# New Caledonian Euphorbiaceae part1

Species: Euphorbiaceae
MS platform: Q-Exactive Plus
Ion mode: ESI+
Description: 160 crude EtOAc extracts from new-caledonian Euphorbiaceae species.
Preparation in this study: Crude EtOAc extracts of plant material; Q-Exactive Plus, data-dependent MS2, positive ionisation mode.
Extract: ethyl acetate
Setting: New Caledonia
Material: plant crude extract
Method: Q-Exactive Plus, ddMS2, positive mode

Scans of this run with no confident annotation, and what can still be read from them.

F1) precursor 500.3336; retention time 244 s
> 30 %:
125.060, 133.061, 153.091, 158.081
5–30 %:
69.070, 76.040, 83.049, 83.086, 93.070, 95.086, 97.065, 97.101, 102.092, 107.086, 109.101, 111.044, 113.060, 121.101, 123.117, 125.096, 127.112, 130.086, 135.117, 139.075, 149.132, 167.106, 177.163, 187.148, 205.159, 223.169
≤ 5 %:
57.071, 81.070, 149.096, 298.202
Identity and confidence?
Small ions: 149.132 C11H17+, 135.117 C10H15+, 127.112 C8H15O+, 125.060 C7H9O2+, 123.117 C9H15+, 113.060 C6H9O2+, 111.044 C6H7O2+, 109.101 C8H13+, 107.086 C8H11+, 102.092 C5H12NO+, 97.101 C7H13+, 97.065 C6H9O+, 95.086 C7H11+, 93.070 C7H9+, 83.086 C6H11+, 83.049 C5H7O+, 76.040 C2H6NO2+, 69.070 C5H9+. Formula: undetermined. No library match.

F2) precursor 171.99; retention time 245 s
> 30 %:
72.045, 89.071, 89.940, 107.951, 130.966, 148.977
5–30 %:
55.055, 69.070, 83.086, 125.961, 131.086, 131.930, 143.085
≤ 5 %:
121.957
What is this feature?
Likely inorganic or metal-containing ion. (p = 0.80)

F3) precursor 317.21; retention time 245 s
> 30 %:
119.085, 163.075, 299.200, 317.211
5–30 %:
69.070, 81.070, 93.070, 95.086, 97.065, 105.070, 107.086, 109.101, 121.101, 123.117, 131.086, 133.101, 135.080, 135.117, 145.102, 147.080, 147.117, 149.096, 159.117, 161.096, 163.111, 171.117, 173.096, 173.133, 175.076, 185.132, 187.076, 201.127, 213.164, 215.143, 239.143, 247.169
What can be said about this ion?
Small ions: 173.133 C13H17+, 171.117 C13H15+, 159.117 C12H15+, 147.117 C11H15+, 145.102 C11H13+, 135.117 C10H15+, 133.101 C10H13+, 131.086 C10H11+, 123.117 C9H15+, 119.085 C9H11+, 109.101 C8H13+, 107.086 C8H11+, 105.070 C8H9+, 97.065 C6H9O+, 95.086 C7H11+, 93.070 C7H9+, 81.070 C6H9+, 69.070 C5H9+. Formula: undetermined. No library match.

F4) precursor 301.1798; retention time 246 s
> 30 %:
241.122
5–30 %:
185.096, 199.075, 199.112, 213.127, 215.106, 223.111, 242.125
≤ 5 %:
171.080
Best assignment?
Formula: undetermined. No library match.

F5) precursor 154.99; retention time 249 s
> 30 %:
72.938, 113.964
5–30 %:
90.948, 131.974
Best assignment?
Likely inorganic or metal-containing ion. (p = 0.80)

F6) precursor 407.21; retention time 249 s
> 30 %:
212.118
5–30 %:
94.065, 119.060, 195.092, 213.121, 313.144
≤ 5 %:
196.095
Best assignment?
Small ions: 119.060 C7H7N2+, 94.065 C6H8N+. Formula: undetermined. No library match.

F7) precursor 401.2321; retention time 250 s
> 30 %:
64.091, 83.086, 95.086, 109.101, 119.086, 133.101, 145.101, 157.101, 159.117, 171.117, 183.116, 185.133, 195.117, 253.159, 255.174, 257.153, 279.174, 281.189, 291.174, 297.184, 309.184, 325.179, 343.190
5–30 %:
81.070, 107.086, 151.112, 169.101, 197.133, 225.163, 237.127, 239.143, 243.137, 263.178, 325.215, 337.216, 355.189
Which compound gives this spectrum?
Small ions: 171.117 C13H15+, 159.117 C12H15+, 157.101 C12H13+, 145.101 C11H13+, 133.101 C10H13+, 119.086 C9H11+, 109.101 C8H13+, 107.086 C8H11+, 95.086 C7H11+, 83.086 C6H11+, 81.070 C6H9+. Formula: undetermined. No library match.

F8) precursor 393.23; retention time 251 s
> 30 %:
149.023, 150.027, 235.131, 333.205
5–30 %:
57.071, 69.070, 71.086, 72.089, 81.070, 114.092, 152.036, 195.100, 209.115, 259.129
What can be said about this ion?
Small ions: 114.092 C6H12NO+, 81.070 C6H9+, 71.086 C5H11+, 69.070 C5H9+, 57.071 C4H9+. Formula: undetermined. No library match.

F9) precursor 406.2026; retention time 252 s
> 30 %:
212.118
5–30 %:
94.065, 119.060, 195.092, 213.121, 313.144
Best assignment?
Small ions: 119.060 C7H7N2+, 94.065 C6H8N+. Formula: undetermined. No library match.

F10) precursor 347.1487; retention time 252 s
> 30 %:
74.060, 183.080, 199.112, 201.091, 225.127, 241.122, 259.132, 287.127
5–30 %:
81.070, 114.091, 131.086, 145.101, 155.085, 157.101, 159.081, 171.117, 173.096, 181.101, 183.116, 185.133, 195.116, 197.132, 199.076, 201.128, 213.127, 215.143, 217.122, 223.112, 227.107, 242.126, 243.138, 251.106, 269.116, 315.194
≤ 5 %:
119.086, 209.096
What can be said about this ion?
Small ions: 171.117 C13H15+, 157.101 C12H13+, 145.101 C11H13+, 131.086 C10H11+, 114.091 C6H12NO+, 81.070 C6H9+, 74.060 C3H8NO+. Formula: undetermined. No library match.

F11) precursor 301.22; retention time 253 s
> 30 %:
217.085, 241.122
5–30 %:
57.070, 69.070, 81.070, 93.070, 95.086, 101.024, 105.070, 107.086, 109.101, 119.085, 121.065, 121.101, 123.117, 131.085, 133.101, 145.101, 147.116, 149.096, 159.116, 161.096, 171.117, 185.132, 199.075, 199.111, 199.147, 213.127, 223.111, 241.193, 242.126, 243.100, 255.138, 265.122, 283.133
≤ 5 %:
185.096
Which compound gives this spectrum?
Small ions: 123.117 C9H15+, 109.101 C8H13+, 101.024 C4H5O3+, 95.086 C7H11+, 93.070 C7H9+, 81.070 C6H9+, 69.070 C5H9+, 57.070 C4H9+. Formula: undetermined. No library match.

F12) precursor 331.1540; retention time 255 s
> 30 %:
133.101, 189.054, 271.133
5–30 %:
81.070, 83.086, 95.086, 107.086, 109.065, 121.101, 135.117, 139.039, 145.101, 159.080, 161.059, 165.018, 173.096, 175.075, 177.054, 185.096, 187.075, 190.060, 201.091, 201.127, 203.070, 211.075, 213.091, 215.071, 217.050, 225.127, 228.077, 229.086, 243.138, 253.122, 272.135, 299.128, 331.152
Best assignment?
Small ions: 145.101 C11H13+, 135.117 C10H15+, 133.101 C10H13+, 109.065 C7H9O+, 107.086 C8H11+, 95.086 C7H11+, 83.086 C6H11+, 81.070 C6H9+. Formula: undetermined. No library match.

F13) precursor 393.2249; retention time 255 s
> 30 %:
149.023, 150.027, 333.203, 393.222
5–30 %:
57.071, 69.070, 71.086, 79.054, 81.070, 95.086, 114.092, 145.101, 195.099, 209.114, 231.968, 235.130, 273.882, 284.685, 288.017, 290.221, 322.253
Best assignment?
Small ions: 145.101 C11H13+, 114.092 C6H12NO+, 95.086 C7H11+, 81.070 C6H9+, 79.054 C6H7+, 71.086 C5H11+, 69.070 C5H9+, 57.071 C4H9+. Formula: undetermined. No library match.

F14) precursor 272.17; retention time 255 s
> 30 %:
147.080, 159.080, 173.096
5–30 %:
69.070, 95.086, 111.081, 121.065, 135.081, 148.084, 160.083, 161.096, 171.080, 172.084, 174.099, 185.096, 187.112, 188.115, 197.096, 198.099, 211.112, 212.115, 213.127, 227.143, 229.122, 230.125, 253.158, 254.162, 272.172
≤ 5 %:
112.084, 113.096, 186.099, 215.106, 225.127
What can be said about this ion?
Small ions: 111.081 C7H11O+, 95.086 C7H11+, 69.070 C5H9+. Formula: undetermined. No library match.

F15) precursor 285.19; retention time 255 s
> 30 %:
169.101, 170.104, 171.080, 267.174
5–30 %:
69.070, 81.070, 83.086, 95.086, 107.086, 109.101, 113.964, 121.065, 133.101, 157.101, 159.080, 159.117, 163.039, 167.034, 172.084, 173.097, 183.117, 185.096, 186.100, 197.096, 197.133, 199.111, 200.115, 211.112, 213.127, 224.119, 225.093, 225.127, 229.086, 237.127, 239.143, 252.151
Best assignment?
Small ions: 109.101 C8H13+, 107.086 C8H11+, 95.086 C7H11+, 83.086 C6H11+, 81.070 C6H9+, 69.070 C5H9+. Formula: undetermined. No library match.
